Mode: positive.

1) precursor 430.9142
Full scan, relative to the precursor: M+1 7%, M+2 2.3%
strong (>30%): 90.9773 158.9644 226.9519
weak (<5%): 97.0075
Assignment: Likely salt cluster ion: C6H6O12Na7+. Estimated probability 0.84. Eluted at 16.3 min. Energy setting: 27.5.

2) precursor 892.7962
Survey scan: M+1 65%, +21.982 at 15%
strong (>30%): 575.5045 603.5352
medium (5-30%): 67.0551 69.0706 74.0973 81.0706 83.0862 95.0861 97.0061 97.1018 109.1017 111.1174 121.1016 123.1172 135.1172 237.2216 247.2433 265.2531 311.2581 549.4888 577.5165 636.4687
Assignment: Tentative composition C55H106NO7+. Eluted at 16.3 min. Energy setting: 27.5.
Peaks: 67.0551 = C5H7+; 69.0706 = C5H9+; 81.0706 = C6H9+; 83.0862 = C6H11+; 95.0861 = C7H11+; 97.1018 = C7H13+; 109.1017 = C8H13+; 111.1174 = C8H15+; 121.1016 = C9H13+; 123.1172 = C9H15+; 135.1172 = C10H15+; 237.2216 = C16H29O+; 247.2433 = C18H31+; 265.2531 = C18H33O+; 311.2581 = C19H35O3+; 549.4888 = C35H65O4+; 575.5045 = C37H67O4+; 603.5352 = C39H71O4+

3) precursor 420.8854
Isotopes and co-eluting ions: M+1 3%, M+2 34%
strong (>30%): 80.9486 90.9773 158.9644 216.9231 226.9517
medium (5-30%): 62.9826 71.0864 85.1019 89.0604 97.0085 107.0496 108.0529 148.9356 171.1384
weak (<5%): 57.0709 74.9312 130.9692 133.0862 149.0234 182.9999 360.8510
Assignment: Likely inorganic or metal-containing ion. Estimated probability 0.80. Eluted at 16.3 min. Energy setting: 27.5.

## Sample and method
Sample origin: Homo sapiens
Acquired on: Thermo Q Exactive Orbitrap
Study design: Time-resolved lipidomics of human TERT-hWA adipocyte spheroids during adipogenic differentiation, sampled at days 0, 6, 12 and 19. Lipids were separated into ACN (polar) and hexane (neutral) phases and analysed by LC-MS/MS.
Treatment: adipogenic differentiation cocktail
Material: Adipocyte spheroids
Strain: TERT-hWA
Time: day 12
Extract: hexane phase
Method: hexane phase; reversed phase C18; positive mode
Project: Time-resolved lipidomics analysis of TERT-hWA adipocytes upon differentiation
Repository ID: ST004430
